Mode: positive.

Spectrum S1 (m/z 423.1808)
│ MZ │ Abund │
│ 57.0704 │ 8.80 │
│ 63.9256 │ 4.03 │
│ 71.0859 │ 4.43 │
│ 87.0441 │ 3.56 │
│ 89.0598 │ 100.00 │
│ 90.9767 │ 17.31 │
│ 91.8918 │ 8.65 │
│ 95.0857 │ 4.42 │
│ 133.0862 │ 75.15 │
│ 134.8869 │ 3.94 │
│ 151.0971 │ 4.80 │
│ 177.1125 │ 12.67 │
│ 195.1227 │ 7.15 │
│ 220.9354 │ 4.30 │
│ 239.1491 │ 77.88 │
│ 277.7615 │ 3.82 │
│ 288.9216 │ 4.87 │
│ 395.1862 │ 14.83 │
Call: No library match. Candidate ion formulas, none certain: C25H27O6+ (score 0.81, explains 73%). Under C25H27O6+: peaks explained: 395.1862 C24H27O5+, 151.0971 C6H15O4+, 95.0857 C7H11+, 71.0859 C5H11+, 57.0704 C4H9+. Neutral losses: CO to 395.1862. Observed at 363 s.

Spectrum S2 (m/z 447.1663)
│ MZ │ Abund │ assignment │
│ 71.0860 │ 4.17 │ C5H11+ │
│ 81.0701 │ 4.04 │ C6H9+ │
│ 91.8919 │ 6.02 │  │
│ 95.0857 │ 4.15 │ C7H11+ │
│ 97.1014 │ 4.22 │ C7H13+ │
│ 109.1014 │ 3.75 │  │
│ 123.0808 │ 5.90 │ C8H11O+ │
│ 137.0577 │ 100.00 │ C6H10NaO2+ │
│ 138.0614 │ 6.18 │  │
│ 155.0684 │ 5.54 │ C6H12NaO3+ │
│ 165.0918 │ 3.97 │  │
│ 202.9626 │ 13.33 │ C4H4NaO6S+ │
│ 227.1277 │ 5.43 │ C12H19O4+ │
│ 237.0734 │ 17.99 │  │
│ 241.1434 │ 4.71 │ C13H21O4+ │
│ 274.0833 │ 4.19 │  │
│ 393.1619 │ 4.03 │  │
│ 399.0162 │ 4.48 │  │
Call: C18H32NaO9S+; most likely C18H32O9S as [M+Na]+. No structure assigned. This ion alone may not settle the call. Confidence 0.83. Observed at 255 s.

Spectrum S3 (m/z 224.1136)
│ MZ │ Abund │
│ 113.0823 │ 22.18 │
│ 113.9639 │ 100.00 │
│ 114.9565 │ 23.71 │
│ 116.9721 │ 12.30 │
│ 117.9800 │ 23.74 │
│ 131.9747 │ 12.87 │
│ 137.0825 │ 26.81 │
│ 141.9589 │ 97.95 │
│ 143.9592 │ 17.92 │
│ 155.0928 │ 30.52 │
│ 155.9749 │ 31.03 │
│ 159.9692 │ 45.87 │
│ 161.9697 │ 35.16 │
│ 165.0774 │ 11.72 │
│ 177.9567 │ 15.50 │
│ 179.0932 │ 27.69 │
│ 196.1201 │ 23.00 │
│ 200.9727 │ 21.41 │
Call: Ion formula probably C8H18NO6+. The call may need more than this one scan. Some main peaks are unassigned, so the spectrum may be mixed. Observed at 449 s.

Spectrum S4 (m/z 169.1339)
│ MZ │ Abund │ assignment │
│ 59.0609 │ 47.80 │ C2H7N2+ │
│ 60.0449 │ 23.98 │ C2H6NO+ │
│ 68.0498 │ 24.69 │ C4H6N+ │
│ 69.0702 │ 24.29 │ C5H9+ │
│ 83.0606 │ 37.76 │ C4H7N2+ loss of C5H10O │
│ 86.0966 │ 30.51 │ C5H12N+ loss of C4H5NO │
│ 87.0443 │ 44.00 │  │
│ 109.0763 │ 33.93 │ C6H9N2+ loss of C3H8O │
│ 110.0966 │ 100.00 │ C7H12N+ loss of C2H5NO │
│ 111.0806 │ 23.53 │ C7H11O+ loss of C2H6N2 │
│ 111.0919 │ 41.13 │ C6H11N2+ loss of C3H6O │
│ 123.0919 │ 20.15 │ C7H11N2+ loss of C2H6O │
│ 124.0874 │ 27.41 │  │
│ 126.1029 │ 74.88 │  │
│ 127.0869 │ 61.73 │ C6H11N2O+ loss of C3H6 │
│ 127.1233 │ 60.09 │ C7H15N2+ loss of C2H2O │
│ 128.1437 │ 34.93 │  │
│ 169.1337 │ 45.41 │ precursor │
Call: C9H17N2O+; most likely C9H16N2O as [M+H]+. No structure assigned. Confidence 0.76. Observed at 497 s.

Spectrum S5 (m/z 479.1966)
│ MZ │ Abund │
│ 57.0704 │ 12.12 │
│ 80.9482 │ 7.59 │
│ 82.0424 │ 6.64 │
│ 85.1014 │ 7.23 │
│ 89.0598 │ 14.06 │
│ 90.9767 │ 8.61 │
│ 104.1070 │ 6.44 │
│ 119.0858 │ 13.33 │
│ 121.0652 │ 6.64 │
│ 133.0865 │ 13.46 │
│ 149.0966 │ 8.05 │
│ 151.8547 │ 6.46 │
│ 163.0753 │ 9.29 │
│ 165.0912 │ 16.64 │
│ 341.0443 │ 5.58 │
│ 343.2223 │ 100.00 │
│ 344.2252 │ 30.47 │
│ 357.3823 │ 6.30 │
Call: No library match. No formula scored well. Fragments with one fitting formula: 149.0966 C10H13O+, 133.0865 C6H13O3+, 121.0652 C8H9O+, 119.0858 C9H11+, 104.1070 C5H14NO+, 89.0598 C4H9O2+, 85.1014 C6H13+, 57.0704 C4H9+. Observed at 338 s.

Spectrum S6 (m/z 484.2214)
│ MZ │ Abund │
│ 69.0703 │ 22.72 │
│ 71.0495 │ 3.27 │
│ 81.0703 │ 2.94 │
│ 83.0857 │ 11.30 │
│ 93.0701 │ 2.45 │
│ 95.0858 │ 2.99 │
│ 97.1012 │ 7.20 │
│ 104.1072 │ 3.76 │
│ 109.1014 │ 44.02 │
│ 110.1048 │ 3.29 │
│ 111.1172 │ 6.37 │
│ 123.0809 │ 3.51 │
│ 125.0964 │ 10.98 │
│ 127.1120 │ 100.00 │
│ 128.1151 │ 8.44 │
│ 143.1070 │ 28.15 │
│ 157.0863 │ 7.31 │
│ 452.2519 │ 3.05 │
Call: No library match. Candidate ion formulas, none certain: C20H38NO10S+ (score 0.26, explains 92%). Fragments with one fitting formula: 157.0863 C8H13O3+, 143.1070 C8H15O2+, 127.1120 C8H15O+, 125.0964 C8H13O+, 111.1172 C8H15+, 109.1014 C8H13+, 97.1012 C7H13+, 83.0857 C6H11+, 69.0703 C5H9+. Observed at 234 s.

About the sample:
Source: Homo sapiens
Instrument: Q Exactive
Study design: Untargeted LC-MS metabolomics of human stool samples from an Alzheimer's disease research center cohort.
This injection: material: stool
Study: U19 Stanford ADRC Samples
Accession: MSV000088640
